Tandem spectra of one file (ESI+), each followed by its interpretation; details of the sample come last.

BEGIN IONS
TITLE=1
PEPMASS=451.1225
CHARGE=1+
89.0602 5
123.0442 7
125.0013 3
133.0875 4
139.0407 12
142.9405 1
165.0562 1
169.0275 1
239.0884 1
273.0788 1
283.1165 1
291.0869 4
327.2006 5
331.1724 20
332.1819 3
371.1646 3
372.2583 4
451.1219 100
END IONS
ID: Low-mass fragments fit 123.0442 C7H7O2+, 89.0602 C4H9O2+. No confident formula. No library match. RT 101 s.

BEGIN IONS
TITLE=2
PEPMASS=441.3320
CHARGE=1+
84.0813 5 C5H10N+
102.0917 100 C5H12NO+
103.0950 6
123.1170 11 C9H15+
128.1071 4 C7H14NO+
140.1433 14 C9H18N+
258.1700 4 C13H24NO4+ loss of C11H21NO
371.1635 5
441.3319 72 C24H45N2O5+ (precursor)
END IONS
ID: C24H45N2O5+; most likely C24H44N2O5 as [M+H]+. No structure assigned. Likely class: Piperidines. RT 97 s.
Possible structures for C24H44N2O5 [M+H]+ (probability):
  CC1(C)CC(OC(=O)CCC(=O)OC2CC(C)(C)N(CCO)C(C)(C)C2)CC(C)(C)N1 (in silico) 0.16
  something else 0.84

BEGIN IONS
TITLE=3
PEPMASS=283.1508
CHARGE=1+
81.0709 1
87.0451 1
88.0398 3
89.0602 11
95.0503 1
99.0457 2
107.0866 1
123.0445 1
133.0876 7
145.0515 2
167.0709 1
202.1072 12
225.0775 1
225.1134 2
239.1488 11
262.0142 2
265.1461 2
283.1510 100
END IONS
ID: Tentative composition C13H24NaO5+. This scan alone may not settle the call. RT 83 s.

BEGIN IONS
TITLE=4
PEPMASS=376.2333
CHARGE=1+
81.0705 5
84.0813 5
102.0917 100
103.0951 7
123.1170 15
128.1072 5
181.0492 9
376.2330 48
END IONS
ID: Candidate ion formulas, none certain: C18H34NO7+ (score 0.76, explains 76%). Under C18H34NO7+: fragment formulas: 181.0492 C9H9O4+, 123.1170 C9H15+, 81.0705 C6H9+. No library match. RT 96 s.

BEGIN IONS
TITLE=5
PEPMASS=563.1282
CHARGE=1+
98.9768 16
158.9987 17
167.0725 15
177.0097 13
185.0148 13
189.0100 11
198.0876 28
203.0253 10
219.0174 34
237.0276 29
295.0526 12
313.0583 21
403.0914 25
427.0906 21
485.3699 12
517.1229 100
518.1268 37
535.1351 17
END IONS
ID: Precursor loses CO to 535.1351, CH2O2 to 517.1229. No confident formula. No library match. RT 114 s.

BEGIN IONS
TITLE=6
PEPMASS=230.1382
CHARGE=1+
85.0653 14 C5H9O+ loss of C6H11NO3
95.0496 17 C6H7O+ loss of C5H13NO3
95.0860 18 C7H11+ loss of C4H9NO4
107.0870 15
109.0653 15 C7H9O+ loss of C4H11NO3
111.0444 19 C6H7O2+ loss of C5H13NO2
111.0807 30 C7H11O+ loss of C4H9NO3
125.0596 17 C7H9O2+ loss of C4H11NO2
135.0804 26 C9H11O+ loss of C2H9NO3
139.0752 30 C8H11O2+ loss of C3H9NO2
153.0909 22 C9H13O2+ loss of C2H7NO2
156.1019 26 C8H14NO2+ loss of C3H6O2
171.0652 23 C8H11O4+ loss of C3H9N
174.1128 14 C8H16NO3+ loss of C3H4O
195.1043 24
209.0120 17
214.1189 31
227.0225 100
END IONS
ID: Ion formula C11H20NO4+; adduct and structure open. RT 102 s.

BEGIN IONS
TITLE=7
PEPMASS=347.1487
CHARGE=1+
185.0807 6 C9H13O4+ loss of C10H10O2
211.0752 100 C14H11O2+ loss of C5H12O4
212.0785 19
225.0908 13 C15H13O2+ loss of C4H10O4
251.1064 11 C17H15O2+ loss of C2H8O4
253.0857 20 C16H13O3+ loss of C3H10O3
257.0958 7 C19H13O+ loss of H10O5
269.1170 5 C17H17O3+ loss of C2H6O3
275.1063 14 C19H15O2+ loss of H8O4
293.1167 5 C19H17O3+ loss of 3 H2O
311.1273 8 C19H19O4+ loss of 2 H2O
END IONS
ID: [M+H]+ of C19H22O6; a weak lead is Oc1ccc2cc1-c1cc(ccc1O)CC(O)C(O)CC(O)C(O)C2 or something close to it. RT 117 s.
Possible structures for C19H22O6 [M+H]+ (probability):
  Oc1ccc2cc1-c1cc(ccc1O)CC(O)C(O)CC(O)C(O)C2 0.35
  Oc1ccc2cc1-c1cc(ccc1O)CC(O)C(O)C(O)CC(O)C2 0.11
  something else 0.54

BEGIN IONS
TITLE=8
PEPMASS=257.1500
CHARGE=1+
83.0609 12 C4H7N2+ loss of C8H14O4
83.0862 17 C6H11+ loss of C6H10N2O4
84.0450 32 C4H6NO+ loss of C8H15NO3
95.0505 5
99.0455 5
101.0714 17 C4H9N2O+ loss of C8H12O3
111.0807 100 C7H11O+ loss of C5H10N2O3
112.0854 10
113.9653 4
128.1071 17 C7H14NO+ loss of C5H7NO3
129.0659 44 C5H9N2O2+ loss of C7H12O2
130.0500 88 C5H8NO3+ loss of C7H13NO
131.0551 5
147.0764 52 C5H11N2O3+ loss of C7H10O
181.0495 16
212.0401 4
END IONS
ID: C12H21N2O4+; most likely C12H20N2O4 as [M+H]+. No structure assigned. RT 88 s.
Possible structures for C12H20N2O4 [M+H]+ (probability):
  N(2)-[(2E)-3-methylhex-2-enoyl]-glutamine, CCCC(C)=CC(=O)NC(CCC(N)=O)C(=O)O 0.07
  5-amino-2-(hept-2-enoylamino)-5-oxopentanoic acid, CCCCC=CC(=O)NC(CCC(N)=O)C(=O)O (in silico) 0.05
  something else 0.88

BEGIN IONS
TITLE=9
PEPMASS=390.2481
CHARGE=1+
81.0704 4 C6H9+
84.0813 4 C5H10N+
102.0917 84 C5H12NO+
103.0949 5
123.1169 14 C9H15+
146.1175 5 C7H16NO2+
149.0232 100 C8H5O3+
150.0266 6
161.0596 5 C10H9O2+
167.0338 11 C8H7O4+
390.2481 48 C19H36NO7+ (precursor)
END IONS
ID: C19H36NO7+; most likely C19H35NO7 as [M+H]+. No structure assigned. RT 104 s.
Possible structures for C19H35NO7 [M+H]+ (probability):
  CC1(C)CC(OC(=O)CCC(=O)OCCOCCO)CC(C)(C)N1CCO (in silico) 0.13
  something else 0.87

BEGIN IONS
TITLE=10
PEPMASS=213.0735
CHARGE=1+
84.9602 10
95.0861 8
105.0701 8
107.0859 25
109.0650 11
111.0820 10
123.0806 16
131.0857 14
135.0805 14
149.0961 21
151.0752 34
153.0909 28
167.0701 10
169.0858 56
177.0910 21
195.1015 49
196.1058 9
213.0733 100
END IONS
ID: Tentative composition C8H14NaO5+. Another ion of the same compound would help confirm this. RT 87 s.

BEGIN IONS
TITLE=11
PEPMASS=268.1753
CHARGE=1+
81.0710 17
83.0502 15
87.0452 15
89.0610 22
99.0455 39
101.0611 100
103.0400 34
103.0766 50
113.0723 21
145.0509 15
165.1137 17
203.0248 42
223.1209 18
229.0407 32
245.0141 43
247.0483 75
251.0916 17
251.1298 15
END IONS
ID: Tentative composition C11H26NO6+. This scan alone may not settle the call. RT 89 s.

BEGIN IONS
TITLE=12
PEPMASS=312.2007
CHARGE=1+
87.0446 23 C4H7O2+
89.0602 100 C4H9O2+
99.0455 12
101.0602 49 C5H9O2+
103.0394 48 C4H7O3+
103.0769 37
133.0859 67
147.1034 23
163.0986 13 C10H13NO+•
181.0521 12
198.0878 12
201.0463 21
221.0837 13
222.0878 12
239.1487 24 C10H23O6+ loss of C3H7NO
267.1432 18 C11H23O7+ loss of C2H7N
297.1955 27
312.2006 23 C13H30NO7+ (precursor)
END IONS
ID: C13H30NO7+; most likely C13H26O7 as [M+NH4]+. No structure assigned. RT 112 s.

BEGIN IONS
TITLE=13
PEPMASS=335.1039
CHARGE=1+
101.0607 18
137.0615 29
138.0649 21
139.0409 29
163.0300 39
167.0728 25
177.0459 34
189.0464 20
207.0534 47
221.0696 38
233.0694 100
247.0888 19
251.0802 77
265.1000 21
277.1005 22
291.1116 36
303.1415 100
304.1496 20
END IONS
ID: Reads as metal adduct ion. RT 100 s.

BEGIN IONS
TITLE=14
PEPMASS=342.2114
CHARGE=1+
87.0446 24 C4H7O2+
89.0602 47 C4H9O2+
103.0393 69 C4H7O3+
131.0703 18 C6H11O3+
133.0859 34
144.1018 13
147.0653 9 C6H11O4+ loss of C8H21NO4
175.0966 13 C8H15O4+ loss of C6H17NO4
177.1121 17 C8H17O4+ loss of C6H15NO4
181.0494 100 C9H9O4+ loss of C5H23NO4
182.0526 8
191.0917 9
251.1486 10 C11H23O6+ loss of C3H9NO2
269.1591 13 C11H25O7+ loss of C3H7NO
279.1435 10 C12H23O7+ loss of C2H9NO
297.1541 69 C12H25O8+ loss of C2H7N
298.1575 12
325.0913 9
END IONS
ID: Tentative composition C14H32NO8+. RT 95 s.

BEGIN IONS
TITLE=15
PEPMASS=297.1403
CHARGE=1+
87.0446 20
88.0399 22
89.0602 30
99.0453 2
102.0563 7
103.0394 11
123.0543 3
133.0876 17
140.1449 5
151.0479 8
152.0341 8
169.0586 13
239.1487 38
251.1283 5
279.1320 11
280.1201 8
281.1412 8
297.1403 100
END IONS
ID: Low-mass fragments fit 89.0602 C4H9O2+, 88.0399 C3H6NO2+, 87.0446 C4H7O2+. No confident formula. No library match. RT 88 s.

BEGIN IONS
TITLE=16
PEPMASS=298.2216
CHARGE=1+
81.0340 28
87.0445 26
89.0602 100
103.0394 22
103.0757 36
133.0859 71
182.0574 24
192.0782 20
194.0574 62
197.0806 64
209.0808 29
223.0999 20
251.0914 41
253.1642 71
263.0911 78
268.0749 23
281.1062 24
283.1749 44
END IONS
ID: Tentative composition C13H32NO6+. This scan alone may not settle the call. Some main peaks are unassigned, so the spectrum may be mixed. RT 106 s.

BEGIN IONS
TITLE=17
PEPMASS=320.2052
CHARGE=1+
83.0861 6 C6H11+
201.1120 100 C10H17O4+ loss of C3H14NNaO2
202.1154 14
320.2064 31 C13H31NNaO6+ (precursor)
END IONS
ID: Tentative composition C13H31NNaO6+. Another ion of the same compound would help confirm this. RT 108 s.

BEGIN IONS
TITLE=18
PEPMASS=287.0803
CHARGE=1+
81.0704 10 C6H9+
97.0053 16 CH6O3P+ loss of C8H15O3P
99.0808 9 C6H11O+ loss of C3H10O5P2
111.0208 7 C2H8O3P+ loss of C7H13O3P
123.0442 9 C7H7O2+ loss of C2H14O4P2
135.0206 6 C4H8O3P+ loss of C5H13O3P
177.0674 100 C7H14O3P+ (*CC1(CC)COP(C)(=O)OC1)
178.0708 10
185.0807 7
231.1201 5
287.0807 18 C9H21O6P2+ (precursor)
END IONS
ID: Likely CCC1(COP(C)(=O)OC)COP(C)(=O)OC1 (C9H20O6P2, [M+H]+). Likely class: Organooxygen compounds. RT 111 s.
Possible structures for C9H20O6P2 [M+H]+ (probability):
  CCC1(COP(C)(=O)OC)COP(C)(=O)OC1 0.76
  something else 0.24

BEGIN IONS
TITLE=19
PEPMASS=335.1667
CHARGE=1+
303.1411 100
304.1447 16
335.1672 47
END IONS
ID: Precursor loses CH4O to 303.1411. Candidate ion formulas, none certain: C19H27O3S+ (score 0.23, explains 60%). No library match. RT 105 s.

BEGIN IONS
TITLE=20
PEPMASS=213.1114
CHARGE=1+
95.0496 4 C6H7O+ loss of C5H10O3
107.0495 38 C7H7O+ loss of C4H10O3
130.1243 4
135.0804 15 C9H11O+ loss of C2H6O3
140.0468 4
155.0703 8 C8H11O3+ loss of C3H6O
163.0388 5
163.0752 33 C10H11O2+ loss of CH6O2
164.0787 4
167.0702 100 C9H11O3+ loss of C2H6O
168.0736 11
195.1015 23 C11H15O3+ loss of H2O
213.1115 6 C11H17O4+ (precursor)
END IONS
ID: Tentatively 4-(3-hydroxypropyl)-2,6-dimethoxyphenol, COc1cc(CCCO)cc(OC)c1O (C11H16O4, [M+H]+). Likely class: Phenols. RT 107 s.
Possible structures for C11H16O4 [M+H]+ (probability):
  4-(3-hydroxypropyl)-2,6-dimethoxyphenol, COc1cc(CCCO)cc(OC)c1O 0.66
  something else 0.34

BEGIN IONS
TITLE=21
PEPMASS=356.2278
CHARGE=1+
87.0446 33 C4H7O2+
89.0602 51 C4H9O2+
99.0456 6
101.0611 10
103.0393 100 C4H7O3+
103.0760 12 C5H11O2+
131.0705 10 C6H11O3+
133.0860 44
147.0652 15 C6H11O4+
147.1033 7
163.0987 8
177.1121 13 C8H17O4+ loss of C7H17NO4
191.0941 8
207.1256 6
235.1211 8
311.1699 28 C13H27O8+ loss of C2H7N
341.1800 12
356.2285 7 C15H34NO8+ (precursor)
END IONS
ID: C15H34NO8+; most likely C15H30O8 as [M+NH4]+. No structure assigned. RT 119 s.

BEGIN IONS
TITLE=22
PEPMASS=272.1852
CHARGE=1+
81.0704 7 C6H9+ loss of C8H17NO4
84.0813 7 C5H10N+ loss of C9H16O4
95.0859 2 C7H11+ loss of C7H15NO4
115.0391 6 C5H7O3+ loss of C9H19NO
123.1169 27 C9H15+ loss of C5H11NO4
124.1203 3
133.0495 2 C5H9O4+ loss of C9H17N
140.1432 10 C9H18N+ loss of C5H8O4
171.1252 1
272.1853 100 C14H26NO4+ (precursor)
END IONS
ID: [M+H]+ of C14H25NO4; a weak lead is COC(=O)CCC(=O)OC1CC(C)(C)NC(C)(C)C1 or something close to it. RT 111 s.
Possible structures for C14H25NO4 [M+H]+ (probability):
  COC(=O)CCC(=O)OC1CC(C)(C)NC(C)(C)C1 0.28
  CC1(C)CC(OC(=O)CCCC(=O)O)CC(C)(C)N1 0.28
  something else 0.44

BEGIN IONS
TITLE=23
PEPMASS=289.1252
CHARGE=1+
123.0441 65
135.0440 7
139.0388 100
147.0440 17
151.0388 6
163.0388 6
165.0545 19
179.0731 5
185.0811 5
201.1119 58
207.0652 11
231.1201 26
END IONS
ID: Low-mass fragments fit 123.0441 C7H7O2+. Candidate ion formulas, none certain: C11H22NaO7+ (score 0.15, explains 71%). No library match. RT 112 s.

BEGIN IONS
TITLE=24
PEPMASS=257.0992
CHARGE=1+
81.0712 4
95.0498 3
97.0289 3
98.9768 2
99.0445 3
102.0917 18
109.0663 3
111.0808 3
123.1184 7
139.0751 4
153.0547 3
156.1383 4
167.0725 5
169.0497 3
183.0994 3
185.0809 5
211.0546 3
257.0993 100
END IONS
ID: Tentative composition C10H18NaO6+. Another ion of the same compound would help confirm this. RT 104 s.

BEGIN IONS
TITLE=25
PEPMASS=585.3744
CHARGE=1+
84.0813 12 C5H10N+
102.0917 100 C5H12NO+
103.0949 5
123.1169 17 C9H15+
128.1070 6 C7H14NO+
145.0493 4 C6H9O4+
202.1072 32 C9H16NO4+
284.1851 17 C15H26NO4+
385.2689 9 C20H37N2O5+
402.2119 5 C19H32NO8+ loss of C11H21NO
585.3740 66 C30H53N2O9+ (precursor)
END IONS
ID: Tentative composition C30H53N2O9+. RT 115 s.
Possible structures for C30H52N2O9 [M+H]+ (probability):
  CC1(C)CC(OC(=O)CCC(=O)OC2CC(C)(C)N(CCOC(=O)CCC(=O)O)C(C)(C)C2)CC(C)(C)N1CCO (in silico) 0.10
  something else 0.90

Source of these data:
Sample origin: Homo sapiens
Mass spectrometer: Q Exactive
Study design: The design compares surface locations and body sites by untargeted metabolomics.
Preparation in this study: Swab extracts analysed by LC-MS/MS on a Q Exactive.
Area: left
Material: skin swab
Data set: MS Human habitat Group 3
MassIVE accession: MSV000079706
